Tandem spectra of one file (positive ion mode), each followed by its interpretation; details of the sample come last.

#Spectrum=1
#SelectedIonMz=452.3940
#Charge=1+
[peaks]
89.0598 : 100.0
239.1494 : 80.8 = C10H23O6+
133.0861 : 72.7
240.1526 : 10.8
195.1226 : 7.6 = C8H19O5+
57.0704 : 7.5 = C4H9+
177.1120 : 7.2
123.1171 : 6.2 = C9H15+
119.0860 : 5.6 = C9H11+
305.7113 : 5.5
71.0861 : 5.4 = C5H11+
90.0631 : 5.1
81.9830 : 5.0
155.0928 : 4.5
60.9693 : 4.5
Call: Likely CCCCCCCCCCCCCCOCCOCCOCCOCCOCCO or a close isomer (C24H50O6, [M+NH4]+). tR 425 s.
Candidates for C24H50O6 [M+NH4]+, with the chance of each: 74% CCCCCCCCCCCCCCOCCOCCOCCOCCOCCO; 26% none of these

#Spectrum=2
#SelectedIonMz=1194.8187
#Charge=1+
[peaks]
219.1746 : 100.0 = C15H23O+ (*Cc1cc(C(C)(C)C)c(O)c(C(C)(C)C)c1)
259.1696 : 52.5 = C17H23O2+
163.1120 : 30.4 = C11H15O+
260.1728 : 17.9
220.1778 : 17.5
107.0493 : 11.4 = C7H7O+ hydroxybenzyl
205.1223 : 9.5 = C13H17O2+
149.0600 : 9.4 = C9H9O2+
203.1068 : 8.3 = C13H15O2+
83.0494 : 7.3 = C5H7O+
203.1435 : 5.3 = C14H19O+
603.5097 : 3.0
733.5854 : 2.9
261.1750 : 2.9
317.3828 : 2.7
57.0704 : 2.5
1048.4711 : 2.5
468.1822 : 2.4
Call: Likely Antioxidant 1010, CC(C)(C)c1cc(CCC(=O)OCC(COC(=O)CCc2cc(C(C)(C)C)c(O)c(C(C)(C)C)c2)(COC(=O)CCc2cc(C(C)(C)C)c(O)c(C(C)(C)C)c2)COC(=O)CCc2cc(C(C)(C)C)c(O)c(C(C)(C)C)c2)cc(C(C)(C)C)c1O (C73H108O12, [M+NH4]+). tR 427 s.
Candidates for C73H108O12 [M+NH4]+, with the chance of each: 72% Antioxidant 1010, CC(C)(C)c1cc(CCC(=O)OCC(COC(=O)CCc2cc(C(C)(C)C)c(O)c(C(C)(C)C)c2)(COC(=O)CCc2cc(C(C)(C)C)c(O)c(C(C)(C)C)c2)COC(=O)CCc2cc(C(C)(C)C)c(O)c(C(C)(C)C)c2)cc(C(C)(C)C)c1O; 28% none of these

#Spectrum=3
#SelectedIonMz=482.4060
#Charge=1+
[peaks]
89.0598 : 100.0
133.0860 : 68.8
283.1754 : 19.9 = C12H27O7+ (C13H29N lost)
177.1120 : 8.1
71.0859 : 7.0 = C5H11+
465.6758 : 6.0
263.1277 : 5.8
310.1416 : 5.4
57.0705 : 5.3 = C4H9+
431.4473 : 5.2
196.9048 : 5.2
427.5257 : 5.0
90.0632 : 4.8
113.1485 : 4.7
95.0855 : 4.7 = C7H11+
130.0784 : 4.2
Call: Ion C25H56NO7+, likely [M+NH4]+ of C25H52O7; structure open. tR 427 s.
Candidates for C25H52O7 [M+NH4]+, with the chance of each: 28% CCCCCCCCCCCCCOCCOCCOCCOCCOCCOCCO; 6% CCCCCCCCCCCC(C)OCCOCCOCCOCCOCCOCCO (in silico); 66% none of these

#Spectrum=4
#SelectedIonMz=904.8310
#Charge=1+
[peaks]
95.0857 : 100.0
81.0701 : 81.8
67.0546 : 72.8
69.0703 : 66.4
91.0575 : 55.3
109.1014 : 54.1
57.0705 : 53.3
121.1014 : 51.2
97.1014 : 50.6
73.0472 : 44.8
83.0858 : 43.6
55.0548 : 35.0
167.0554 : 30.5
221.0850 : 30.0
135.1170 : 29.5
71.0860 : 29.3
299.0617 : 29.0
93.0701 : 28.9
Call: Small ions: 135.1170 C10H15+, 121.1014 C9H13+, 109.1014 C8H13+, 97.1014 C7H13+, 95.0857 C7H11+, 93.0701 C7H9+, 83.0858 C6H11+, 81.0701 C6H9+, 71.0860 C5H11+, 69.0703 C5H9+, 67.0546 C5H7+. tR 428 s.

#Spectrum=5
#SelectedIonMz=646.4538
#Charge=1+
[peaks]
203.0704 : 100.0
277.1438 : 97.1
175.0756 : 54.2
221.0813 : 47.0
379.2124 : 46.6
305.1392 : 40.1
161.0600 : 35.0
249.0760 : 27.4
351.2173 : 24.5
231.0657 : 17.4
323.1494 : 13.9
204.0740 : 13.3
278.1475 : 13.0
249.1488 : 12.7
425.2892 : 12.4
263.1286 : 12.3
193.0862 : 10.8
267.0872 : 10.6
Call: Unassigned. tR 429 s.

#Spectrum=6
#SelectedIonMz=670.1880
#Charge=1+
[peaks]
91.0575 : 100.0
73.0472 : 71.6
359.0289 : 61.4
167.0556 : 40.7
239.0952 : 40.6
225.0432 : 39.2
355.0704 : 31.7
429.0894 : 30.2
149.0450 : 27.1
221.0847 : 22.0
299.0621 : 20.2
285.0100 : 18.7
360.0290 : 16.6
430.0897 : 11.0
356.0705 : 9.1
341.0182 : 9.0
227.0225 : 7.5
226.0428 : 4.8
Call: Likely siloxane background ion. tR 430 s.

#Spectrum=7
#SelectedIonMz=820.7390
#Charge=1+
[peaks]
95.0856 : 100.0 = C7H11+
81.0701 : 78.5 = C6H9+
57.0704 : 61.5 = C4H9+
109.1013 : 57.1 = C8H13+
83.0857 : 49.1 = C6H11+
67.0547 : 46.4 = C5H7+
71.0859 : 42.5 = C5H11+
69.0703 : 34.3 = C5H9+
521.4570 : 33.5 = C33H61O4+
85.1014 : 29.6 = C6H13+
97.1014 : 29.2 = C7H13+
123.1169 : 25.0 = C9H15+
121.1014 : 22.1 = C9H13+
55.0548 : 20.5 = C4H7+
523.4733 : 20.2 = C33H63O4+
135.1171 : 19.0 = C10H15+
93.0701 : 18.4 = C7H9+
522.4622 : 16.8
Call: Ion C51H98NO6+, likely [M+NH4]+ of C51H94O6; structure open. tR 430 s.

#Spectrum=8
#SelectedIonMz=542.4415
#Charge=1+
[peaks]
229.1801 : 100.0 = C13H25O3+
71.0859 : 44.5 = C5H11+
95.0857 : 35.0 = C7H11+
81.0701 : 24.3 = C6H9+
285.2428 : 23.5 = C17H33O3+
57.0704 : 22.1 = C4H9+
257.2115 : 21.2 = C15H29O3+
109.1012 : 17.6 = C8H13+
74.0968 : 14.4
85.1013 : 14.4 = C6H13+
83.0858 : 12.2 = C6H11+
230.1832 : 12.2
155.1432 : 10.0 = C10H19O+
353.2677 : 9.7
135.1169 : 9.6 = C10H15+
69.0703 : 9.5 = C5H9+
147.1168 : 9.5 = C11H15+
89.0599 : 9.2
Call: Ion C31H60NO6+, likely [M+NH4]+ of C31H56O6; structure open. Class: Glycerolipids. tR 431 s.

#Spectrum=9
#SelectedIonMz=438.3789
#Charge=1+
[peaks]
89.0599 : 100.0
133.0861 : 68.9
239.1492 : 67.7 = C10H23O6+ (C13H29N lost)
109.1011 : 9.9 = C8H13+
240.1535 : 8.8
177.1120 : 8.7
81.0703 : 6.7 = C6H9+
151.0970 : 6.2 = C6H15O4+
71.0859 : 5.4 = C5H11+
95.0858 : 5.3 = C7H11+
134.0891 : 4.8
402.2482 : 4.6
256.7329 : 4.5
207.1518 : 4.4
214.1877 : 4.4
60.0450 : 4.2
70.9197 : 3.9
63.9705 : 3.7
Call: Ion C23H52NO6+, likely [M+NH4]+ of C23H48O6; structure open. tR 432 s.
Candidates for C23H48O6 [M+NH4]+, with the chance of each: 13% 2-[2-[2-[2-(2-tridecoxyethoxy)ethoxy]ethoxy]ethoxy]ethanol, CCCCCCCCCCCCCOCCOCCOCCOCCOCCO; 8% CCCCCCCCCCCC(C)OCCOCCOCCOCCOCCO (in silico); 3% CCCCCCCC(CCCCC)OCCOCCOCCOCCOCCO; 76% none of these

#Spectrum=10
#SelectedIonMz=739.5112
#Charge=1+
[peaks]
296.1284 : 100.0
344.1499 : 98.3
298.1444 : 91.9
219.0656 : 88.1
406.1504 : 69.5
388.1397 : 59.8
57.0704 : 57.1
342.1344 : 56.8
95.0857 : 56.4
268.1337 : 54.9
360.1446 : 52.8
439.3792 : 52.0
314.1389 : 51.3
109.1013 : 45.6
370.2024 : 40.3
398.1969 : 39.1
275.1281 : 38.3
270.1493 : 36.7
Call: Ranked ion formulas (unconfirmed): C40H71N2O10+, score 0.71. If C40H71N2O10+: fragment formulas: 439.3792 C27H51O4+, 406.1504 C20H24NO8+, 398.1969 C23H28NO5+, 388.1397 C20H22NO7+, 370.2024 C22H28NO4+, 360.1446 C19H22NO6+, 344.1499 C19H22NO5+, 342.1344 C19H20NO5+, 314.1389 C18H20NO4+, 298.1444 C18H20NO3+, 296.1284 C18H18NO3+, 275.1281 C16H19O4+, 270.1493 C17H20NO2+, 268.1337 C17H18NO2+, 219.0656 C12H11O4+, 109.1013 C8H13+, 95.0857 C7H11+, 57.0704 C4H9+. tR 432 s.

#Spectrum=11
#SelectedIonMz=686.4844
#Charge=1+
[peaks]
289.1438 : 100.0 = C17H21O4+
215.0706 : 96.7 = C13H11O3+
391.2120 : 78.5
317.1389 : 69.6 = C18H21O5+
233.0810 : 52.3 = C13H13O4+
187.0756 : 45.9 = C12H11O2+
261.0762 : 37.8 = C14H13O5+
307.0821 : 34.7 = C15H15O7+
263.0921 : 32.9 = C14H15O5+
335.1492 : 30.8 = C18H23O6+
363.2171 : 30.6 = C21H31O5+
219.0658 : 29.4 = C12H11O4+
243.0659 : 28.5 = C14H11O4+
261.1491 : 25.6 = C16H21O3+
325.0927 : 24.4 = C15H17O8+
392.2155 : 23.8
217.0863 : 20.3 = C13H13O3+
279.0863 : 18.7 = C14H15O6+
Call: Tentative composition C37H68NO10+. This scan alone may not settle the call. tR 433 s.

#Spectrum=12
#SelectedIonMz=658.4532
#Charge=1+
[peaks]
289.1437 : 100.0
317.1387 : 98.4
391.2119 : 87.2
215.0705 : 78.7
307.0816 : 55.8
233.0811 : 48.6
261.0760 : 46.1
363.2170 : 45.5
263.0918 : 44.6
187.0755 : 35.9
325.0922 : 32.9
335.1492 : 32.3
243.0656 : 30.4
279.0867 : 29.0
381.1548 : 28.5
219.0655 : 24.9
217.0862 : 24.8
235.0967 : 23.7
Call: Ranked ion formulas (unconfirmed): C35H64NO10+, score 0.44. tR 433 s.

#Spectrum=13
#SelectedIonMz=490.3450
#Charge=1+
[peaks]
361.1933 : 100.0 = C21H30O3P+ (C8H19N lost)
417.2560 : 55.8 = C25H38O3P+ (C4H11N lost)
305.1306 : 39.5 = C17H22O3P+ (C12H27N lost)
473.3186 : 29.4 = C29H46O3P+ (NH3 lost)
362.1967 : 21.3
418.2596 : 17.8
249.0676 : 12.7 = C13H14O3P+
474.3215 : 10.1
57.0705 : 8.3 = C4H9+
306.1341 : 7.9
Call: Tentative composition C29H49NO3P+. Class: Benzene and substituted derivatives. This scan alone may not settle the call. tR 434 s.
Candidates for C29H45O3P [M+NH4]+, with the chance of each: 29% bis(2,4-ditert-butylphenyl) methyl phosphite, COP(Oc1ccc(C(C)(C)C)cc1C(C)(C)C)Oc1ccc(C(C)(C)C)cc1C(C)(C)C; 8% CC(C)(C)c1ccc(OP(C)(=O)Oc2ccc(C(C)(C)C)cc2C(C)(C)C)c(C(C)(C)C)c1; 63% none of these

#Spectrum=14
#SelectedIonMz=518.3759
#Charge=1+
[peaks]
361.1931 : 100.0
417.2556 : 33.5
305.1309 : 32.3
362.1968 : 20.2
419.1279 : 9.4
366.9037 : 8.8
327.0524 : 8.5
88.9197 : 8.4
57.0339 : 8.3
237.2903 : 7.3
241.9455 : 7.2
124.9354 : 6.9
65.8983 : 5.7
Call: Small ions: 57.0339 C3H5O+. Ranked ion formulas (unconfirmed): C31H53NO3P+, score 0.12. tR 434 s.

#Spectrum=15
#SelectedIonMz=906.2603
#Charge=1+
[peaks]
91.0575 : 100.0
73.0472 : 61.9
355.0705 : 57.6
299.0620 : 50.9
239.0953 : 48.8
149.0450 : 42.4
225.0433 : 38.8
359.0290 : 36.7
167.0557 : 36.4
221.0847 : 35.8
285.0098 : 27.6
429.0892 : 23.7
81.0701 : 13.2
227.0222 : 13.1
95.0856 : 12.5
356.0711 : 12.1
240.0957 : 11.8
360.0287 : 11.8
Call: Small ions: 149.0450 C5H9O5+, 95.0856 C7H11+, 81.0701 C6H9+. tR 435 s.

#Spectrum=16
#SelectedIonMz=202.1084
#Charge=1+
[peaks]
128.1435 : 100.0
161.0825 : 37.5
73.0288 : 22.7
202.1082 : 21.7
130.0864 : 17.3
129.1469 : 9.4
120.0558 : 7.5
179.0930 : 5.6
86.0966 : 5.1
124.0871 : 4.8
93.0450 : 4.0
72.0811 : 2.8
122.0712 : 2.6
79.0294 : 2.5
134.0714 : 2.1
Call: Tentative composition C9H16NO4+. This scan alone may not settle the call. Some main peaks are unassigned, so the spectrum may be mixed. tR 435 s.

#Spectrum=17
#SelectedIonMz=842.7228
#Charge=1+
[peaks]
95.0856 : 100.0 = C7H11+
81.0701 : 92.1 = C6H9+
57.0704 : 67.8 = C4H9+
109.1014 : 55.3 = C8H13+
67.0547 : 54.7 = C5H7+
71.0859 : 40.8 = C5H11+
69.0703 : 40.2 = C5H9+
91.0544 : 37.0 = C7H7+
79.0545 : 34.9 = C6H7+
123.1169 : 31.6 = C9H15+
83.0858 : 31.4 = C6H11+
55.0548 : 30.4 = C4H7+
121.1013 : 28.9 = C9H13+
105.0701 : 28.0 = C8H9+
93.0700 : 27.0 = C7H9+
119.0857 : 25.1 = C9H11+
85.1014 : 22.6 = C6H13+
107.0857 : 20.7 = C8H11+
Call: Tentative composition C53H96NO6+. tR 436 s.

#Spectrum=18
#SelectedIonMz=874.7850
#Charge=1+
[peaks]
95.0856 : 100.0 = C7H11+
81.0701 : 93.5 = C6H9+
67.0546 : 56.2 = C5H7+
109.1013 : 55.2 = C8H13+
83.0857 : 45.0 = C6H11+
57.0704 : 42.6 = C4H9+
69.0703 : 39.7 = C5H9+
71.0859 : 31.7 = C5H11+
97.1013 : 30.1 = C7H13+
121.1013 : 28.5 = C9H13+
135.1170 : 21.8 = C10H15+
85.1014 : 21.2 = C6H13+
123.1169 : 20.9 = C9H15+
93.0700 : 20.2 = C7H9+
55.0548 : 18.7 = C4H7+
79.0545 : 15.3 = C6H7+
107.0857 : 15.0 = C8H11+
577.5205 : 12.8 = C37H69O4+
Call: Tentative composition C55H104NO6+. tR 438 s.

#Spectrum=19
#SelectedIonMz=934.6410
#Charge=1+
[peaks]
219.1747 : 100.0 = C15H23O+
415.1754 : 87.3 = C23H27O7+
163.1119 : 75.2 = C11H15O+
471.2379 : 40.4 = C27H35O7+
259.1694 : 40.2 = C17H23O2+
149.0600 : 39.1 = C9H9O2+
83.0494 : 37.1 = C5H7O+
107.0492 : 34.7 = C7H7O+
527.3017 : 30.9 = C31H43O7+
260.1728 : 22.7
416.1790 : 19.1
220.1780 : 16.5
267.1230 : 13.4 = C14H19O5+
528.3064 : 11.9
472.2412 : 11.4
205.1226 : 9.6 = C13H17O2+
164.1153 : 7.8
159.0805 : 6.7 = C11H11O+
Call: Tentatively CC(C)(C)c1cc(CCC(=O)OCC(CO)(COC(=O)CCc2cc(C(C)(C)C)c(O)c(C(C)(C)C)c2)COC(=O)CCc2cc(C(C)(C)C)c(O)c(C(C)(C)C)c2)cc(C(C)(C)C)c1O (C56H84O10, [M+NH4]+). tR 439 s.
Candidates for C56H84O10 [M+NH4]+, with the chance of each: 68% CC(C)(C)c1cc(CCC(=O)OCC(CO)(COC(=O)CCc2cc(C(C)(C)C)c(O)c(C(C)(C)C)c2)COC(=O)CCc2cc(C(C)(C)C)c(O)c(C(C)(C)C)c2)cc(C(C)(C)C)c1O; 32% none of these

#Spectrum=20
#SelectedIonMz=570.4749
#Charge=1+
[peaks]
257.2115 : 100.0 = C15H29O3+
71.0860 : 23.4 = C5H11+
95.0857 : 21.5 = C7H11+
57.0704 : 15.9 = C4H9+
109.1013 : 15.8 = C8H13+
258.2150 : 14.4
81.0702 : 11.4 = C6H9+
89.0599 : 11.2
99.0805 : 11.0 = C6H11O+
353.2696 : 10.1 = C21H37O4+
67.0546 : 9.4 = C5H7+
147.1171 : 9.1 = C11H15+
69.0703 : 7.2 = C5H9+
85.1014 : 7.0 = C6H13+
83.0858 : 6.6 = C6H11+
133.0862 : 6.5
97.1014 : 6.2 = C7H13+
279.2323 : 5.6 = C18H31O2+
Call: Tentative composition C33H64NO6+. tR 442 s.

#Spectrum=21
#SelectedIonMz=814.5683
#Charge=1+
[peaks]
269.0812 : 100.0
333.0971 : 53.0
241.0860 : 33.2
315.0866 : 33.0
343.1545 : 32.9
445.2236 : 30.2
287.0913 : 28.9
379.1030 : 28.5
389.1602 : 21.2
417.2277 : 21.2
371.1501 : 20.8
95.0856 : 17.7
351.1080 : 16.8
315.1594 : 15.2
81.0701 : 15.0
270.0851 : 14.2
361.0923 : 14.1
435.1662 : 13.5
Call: Small ions: 95.0856 C7H11+, 81.0701 C6H9+. tR 444 s.

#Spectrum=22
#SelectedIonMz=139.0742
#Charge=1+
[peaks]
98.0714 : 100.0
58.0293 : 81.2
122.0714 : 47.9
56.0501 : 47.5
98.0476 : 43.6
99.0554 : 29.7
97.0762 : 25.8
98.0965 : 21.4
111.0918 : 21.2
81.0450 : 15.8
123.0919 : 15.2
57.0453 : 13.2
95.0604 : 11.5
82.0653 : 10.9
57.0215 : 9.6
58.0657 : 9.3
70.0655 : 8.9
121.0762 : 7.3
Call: Small ions: 122.0714 C6H8N3+, 99.0554 C4H7N2O+, 98.0714 C4H8N3+, 97.0762 C5H9N2+, 95.0604 C5H7N2+, 82.0653 C5H8N+, 81.0450 C4H5N2+, 70.0655 C4H8N+, 58.0657 C3H8N+. tR 448 s.

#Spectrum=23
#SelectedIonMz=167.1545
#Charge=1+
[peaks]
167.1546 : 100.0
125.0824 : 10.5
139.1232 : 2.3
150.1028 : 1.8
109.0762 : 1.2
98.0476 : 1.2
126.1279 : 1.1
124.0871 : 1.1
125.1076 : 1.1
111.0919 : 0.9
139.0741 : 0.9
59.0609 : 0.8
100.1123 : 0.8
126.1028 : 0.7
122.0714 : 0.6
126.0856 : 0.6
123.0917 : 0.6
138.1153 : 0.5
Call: Composition C10H19N2+; not identified further. Another ion of the same compound would help confirm this. tR 450 s.

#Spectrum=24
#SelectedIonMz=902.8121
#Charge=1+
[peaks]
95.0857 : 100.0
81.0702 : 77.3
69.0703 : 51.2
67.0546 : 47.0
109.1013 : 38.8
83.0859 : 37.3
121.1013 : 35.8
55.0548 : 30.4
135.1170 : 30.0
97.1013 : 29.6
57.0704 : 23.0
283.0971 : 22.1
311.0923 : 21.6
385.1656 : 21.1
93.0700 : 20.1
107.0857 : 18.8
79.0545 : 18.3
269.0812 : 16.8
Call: Small ions: 135.1170 C10H15+, 121.1013 C9H13+, 109.1013 C8H13+, 107.0857 C8H11+, 97.1013 C7H13+, 95.0857 C7H11+, 93.0700 C7H9+, 83.0859 C6H11+, 81.0702 C6H9+, 79.0545 C6H7+, 69.0703 C5H9+, 67.0546 C5H7+. tR 452 s.

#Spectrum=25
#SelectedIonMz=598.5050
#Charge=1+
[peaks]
285.2428 : 100.0 = C17H33O3+
71.0859 : 39.6 = C5H11+
81.0701 : 31.4 = C6H9+
95.0856 : 30.1 = C7H11+
57.0704 : 21.2 = C4H9+
99.0805 : 21.0 = C6H11O+
67.0547 : 19.6 = C5H7+
85.1014 : 17.7 = C6H13+
286.2458 : 17.0
109.1014 : 16.9 = C8H13+
123.1169 : 14.9 = C9H15+
69.0703 : 13.4 = C5H9+
83.0857 : 13.2 = C6H11+
339.2900 : 12.9 = C21H39O3+
97.1013 : 12.5 = C7H13+
135.1170 : 10.9 = C10H15+
279.2320 : 10.1 = C18H31O2+
147.1170 : 10.1 = C11H15+
Call: Tentative composition C35H68NO6+. tR 456 s.

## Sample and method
Species: Homo sapiens
Acquired on: Q Exactive
Run details: material: human milk
